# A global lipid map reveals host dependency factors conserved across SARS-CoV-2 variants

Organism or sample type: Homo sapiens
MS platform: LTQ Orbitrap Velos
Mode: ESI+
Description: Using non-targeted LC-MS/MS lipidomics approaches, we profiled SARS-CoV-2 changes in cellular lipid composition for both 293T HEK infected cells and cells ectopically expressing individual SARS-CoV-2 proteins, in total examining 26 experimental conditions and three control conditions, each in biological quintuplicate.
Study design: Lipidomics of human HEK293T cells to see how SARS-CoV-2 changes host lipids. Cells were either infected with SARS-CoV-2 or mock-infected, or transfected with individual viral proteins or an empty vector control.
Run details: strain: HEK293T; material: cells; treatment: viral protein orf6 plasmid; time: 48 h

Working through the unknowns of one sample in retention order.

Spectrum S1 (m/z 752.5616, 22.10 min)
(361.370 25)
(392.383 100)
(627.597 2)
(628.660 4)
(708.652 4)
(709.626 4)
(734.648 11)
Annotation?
Ion formula C43H79NO7P+; adduct and structure open. This scan alone may not settle the call. Some main peaks are unassigned, so the spectrum may be mixed.

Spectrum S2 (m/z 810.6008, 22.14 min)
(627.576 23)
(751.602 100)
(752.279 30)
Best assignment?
Ion formula C44H86NNaO8P+; adduct and structure open. This scan alone may not settle the call. Estimated probability 0.92.
Annotated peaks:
m/z 751.602 C43H85NaO6P+

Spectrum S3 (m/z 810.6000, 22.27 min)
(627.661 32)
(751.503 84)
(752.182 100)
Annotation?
Ion formula probably C44H86NNaO8P+. This scan alone may not settle the call. Some main peaks are unassigned, so the spectrum may be mixed.

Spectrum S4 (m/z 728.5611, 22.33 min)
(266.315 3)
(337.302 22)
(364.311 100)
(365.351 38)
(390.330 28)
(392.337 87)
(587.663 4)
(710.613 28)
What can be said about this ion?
Ion formula probably C41H79NO7P+. This scan alone may not settle the call.

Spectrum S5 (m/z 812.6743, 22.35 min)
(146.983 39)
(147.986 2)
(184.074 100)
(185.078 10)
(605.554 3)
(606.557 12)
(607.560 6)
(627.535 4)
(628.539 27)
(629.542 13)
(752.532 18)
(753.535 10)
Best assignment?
Probably SM 42:3;O2, C47H91N2O6P, as [M+H]+. The selected precursor is its M+1 isotope peak. Estimated probability 0.86.

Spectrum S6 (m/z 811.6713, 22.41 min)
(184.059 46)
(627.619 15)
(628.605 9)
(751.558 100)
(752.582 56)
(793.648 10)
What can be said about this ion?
Ion formula probably C47H92N2O6P+.

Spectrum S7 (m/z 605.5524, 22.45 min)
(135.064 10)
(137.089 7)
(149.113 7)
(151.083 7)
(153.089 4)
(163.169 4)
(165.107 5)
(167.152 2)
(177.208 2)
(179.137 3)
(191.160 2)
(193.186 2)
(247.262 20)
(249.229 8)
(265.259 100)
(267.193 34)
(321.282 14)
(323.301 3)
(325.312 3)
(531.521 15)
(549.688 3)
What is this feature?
Ion formula probably C39H73O4+. Some main peaks are unassigned, so the spectrum may be mixed.

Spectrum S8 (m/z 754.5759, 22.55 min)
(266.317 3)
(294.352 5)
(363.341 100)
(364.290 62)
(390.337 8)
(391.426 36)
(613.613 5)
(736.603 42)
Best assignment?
Ion formula probably C43H81NO7P+. Estimated probability 0.51.
Annotated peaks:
m/z 390.337 C25H44NO2+

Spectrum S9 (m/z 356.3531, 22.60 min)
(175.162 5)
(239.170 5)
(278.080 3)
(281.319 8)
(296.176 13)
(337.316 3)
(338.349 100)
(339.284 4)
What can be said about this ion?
Ion formula probably C22H46NO2+. Some main peaks are unassigned, so the spectrum may be mixed.

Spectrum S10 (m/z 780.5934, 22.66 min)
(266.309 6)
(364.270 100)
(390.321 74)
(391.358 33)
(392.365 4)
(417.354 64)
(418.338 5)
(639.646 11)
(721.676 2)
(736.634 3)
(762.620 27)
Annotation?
Ion formula probably C45H83NO7P+.

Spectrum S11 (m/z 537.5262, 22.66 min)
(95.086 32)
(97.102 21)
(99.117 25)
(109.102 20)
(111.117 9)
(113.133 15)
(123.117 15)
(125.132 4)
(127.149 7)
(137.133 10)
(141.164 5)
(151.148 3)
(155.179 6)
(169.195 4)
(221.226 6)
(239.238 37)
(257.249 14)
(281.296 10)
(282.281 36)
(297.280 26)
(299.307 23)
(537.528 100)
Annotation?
Low-mass fragments fit 169.195 C12H25+, 151.148 C11H19+, 141.164 C10H21+, 137.133 C10H17+, 127.149 C9H19+, 123.117 C9H15+, 113.133 C8H17+, 111.117 C8H15+, 109.102 C8H13+, 99.117 C7H15+, 97.102 C7H13+, 95.086 C7H11+.

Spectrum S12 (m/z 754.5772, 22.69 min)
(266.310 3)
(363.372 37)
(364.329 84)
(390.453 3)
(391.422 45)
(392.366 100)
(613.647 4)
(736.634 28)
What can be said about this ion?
Ion formula C43H81NO7P+; adduct and structure open. This scan alone may not settle the call.

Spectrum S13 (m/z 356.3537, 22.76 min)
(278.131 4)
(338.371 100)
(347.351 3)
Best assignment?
Ion formula C22H46NO2+; adduct and structure open. Some main peaks are unassigned, so the spectrum may be mixed.

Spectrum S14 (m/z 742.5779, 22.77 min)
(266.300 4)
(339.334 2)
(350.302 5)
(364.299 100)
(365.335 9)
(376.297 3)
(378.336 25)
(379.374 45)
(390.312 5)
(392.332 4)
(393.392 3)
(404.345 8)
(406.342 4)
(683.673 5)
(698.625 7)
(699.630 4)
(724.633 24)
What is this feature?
A weak lead: PC 34:1, C42H82NO8P, [M+H-H2O]+. Estimated probability 0.63.
Annotated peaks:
m/z 364.299 C19H43NO3P+

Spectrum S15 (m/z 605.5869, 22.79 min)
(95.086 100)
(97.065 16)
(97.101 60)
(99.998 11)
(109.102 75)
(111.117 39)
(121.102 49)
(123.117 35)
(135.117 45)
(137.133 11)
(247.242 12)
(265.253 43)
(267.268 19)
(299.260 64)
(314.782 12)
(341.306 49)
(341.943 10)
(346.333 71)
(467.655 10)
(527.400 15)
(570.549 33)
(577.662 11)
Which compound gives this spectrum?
Reads as inorganic or metal-containing ion. This scan alone may not settle the call. Estimated probability 0.78.

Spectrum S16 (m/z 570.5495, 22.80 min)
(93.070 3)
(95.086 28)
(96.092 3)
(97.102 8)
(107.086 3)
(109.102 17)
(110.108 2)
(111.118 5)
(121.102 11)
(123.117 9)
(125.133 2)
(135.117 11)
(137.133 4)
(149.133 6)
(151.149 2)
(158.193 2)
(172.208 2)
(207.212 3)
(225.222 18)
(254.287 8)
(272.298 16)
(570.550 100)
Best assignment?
Low-mass fragments fit 151.149 C11H19+, 149.133 C11H17+, 137.133 C10H17+, 135.117 C10H15+, 125.133 C9H17+, 123.117 C9H15+, 121.102 C9H13+, 111.118 C8H15+, 109.102 C8H13+, 107.086 C8H11+, 97.102 C7H13+, 95.086 C7H11+, 93.070 C7H9+.

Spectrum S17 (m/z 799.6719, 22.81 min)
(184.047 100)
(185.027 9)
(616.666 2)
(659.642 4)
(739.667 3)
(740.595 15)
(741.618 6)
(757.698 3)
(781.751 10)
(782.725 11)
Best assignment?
Ion formula probably C46H92N2O6P+. This scan alone may not settle the call.

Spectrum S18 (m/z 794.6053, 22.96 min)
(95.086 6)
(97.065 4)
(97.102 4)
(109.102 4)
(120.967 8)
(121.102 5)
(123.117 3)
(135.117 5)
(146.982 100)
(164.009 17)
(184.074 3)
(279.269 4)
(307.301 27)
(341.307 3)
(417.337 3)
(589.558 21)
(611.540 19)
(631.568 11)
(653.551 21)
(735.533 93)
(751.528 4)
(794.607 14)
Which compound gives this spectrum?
A weak lead: PC O-36:2, C44H86NO7P, [M+Na]+. Estimated probability 0.64.
Annotated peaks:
m/z 95.086 C7H11+
m/z 109.102 C8H13+
m/z 121.102 C9H13+
m/z 135.117 C10H15+
m/z 146.982 C2H5NaO4P+
m/z 164.009 C2H8NNaO4P+
m/z 307.301 C21H39O+
m/z 589.558 C39H73O3+
m/z 631.568 C41H75O4+
m/z 735.533 C41H77NaO7P+
m/z 794.607 C44H86NNaO7P+ (precursor)

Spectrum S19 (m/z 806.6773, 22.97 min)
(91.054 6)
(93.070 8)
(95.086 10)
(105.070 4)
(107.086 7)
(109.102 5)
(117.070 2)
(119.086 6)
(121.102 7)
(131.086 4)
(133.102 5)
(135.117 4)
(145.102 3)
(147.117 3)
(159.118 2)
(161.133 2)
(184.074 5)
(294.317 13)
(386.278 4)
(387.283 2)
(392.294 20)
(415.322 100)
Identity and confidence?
Low-mass fragments fit 121.102 C9H13+, 119.086 C9H11+, 109.102 C8H13+, 107.086 C8H11+, 95.086 C7H11+, 93.070 C7H9+, 91.054 C7H7+.

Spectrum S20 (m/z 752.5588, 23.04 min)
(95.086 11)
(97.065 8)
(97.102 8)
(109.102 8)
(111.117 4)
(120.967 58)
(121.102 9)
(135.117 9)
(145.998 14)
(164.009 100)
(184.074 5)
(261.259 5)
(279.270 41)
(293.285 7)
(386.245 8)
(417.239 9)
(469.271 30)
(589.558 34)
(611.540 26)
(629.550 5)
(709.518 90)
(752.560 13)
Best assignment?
Ion C41H80NNaO7P+, likely [M+Na]+ of C41H80NO7P; structure open. Likely class: Glycerophospholipids. This scan alone may not settle the call. Estimated probability 0.84.
Annotated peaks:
m/z 95.086 C7H11+
m/z 97.065 C6H9O+
m/z 97.102 C7H13+
m/z 109.102 C8H13+
m/z 111.117 C8H15+
m/z 121.102 C9H13+
m/z 135.117 C10H15+
m/z 145.998 C2H6NNaO3P+
m/z 164.009 C2H8NNaO4P+
m/z 261.259 C19H33+
m/z 279.270 C19H35O+
m/z 293.285 C20H37O+
m/z 386.245 C18H38NNaO4P+
m/z 417.239 C19H39NaO6P+
m/z 469.271 C23H43NaO6P+
m/z 589.558 C39H73O3+
m/z 611.540 C39H72NaO3+
m/z 629.550 C39H74NaO4+
m/z 709.518 C39H75NaO7P+
m/z 752.560 C41H80NNaO7P+ (precursor)

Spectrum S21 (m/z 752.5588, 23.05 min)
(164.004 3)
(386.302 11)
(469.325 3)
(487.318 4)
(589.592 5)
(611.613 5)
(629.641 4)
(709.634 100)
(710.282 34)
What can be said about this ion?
Ion formula probably C41H80NNaO7P+. This scan alone may not settle the call. Some main peaks are unassigned, so the spectrum may be mixed.

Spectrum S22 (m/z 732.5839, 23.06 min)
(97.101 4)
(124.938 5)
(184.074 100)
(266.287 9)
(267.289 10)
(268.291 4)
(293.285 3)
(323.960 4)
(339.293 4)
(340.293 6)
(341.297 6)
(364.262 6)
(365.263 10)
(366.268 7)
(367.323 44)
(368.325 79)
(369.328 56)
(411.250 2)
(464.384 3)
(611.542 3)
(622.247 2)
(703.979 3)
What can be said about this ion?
Ion formula probably C41H81NO7P+. The selected precursor is its M+2 isotope peak. Estimated probability 0.70.
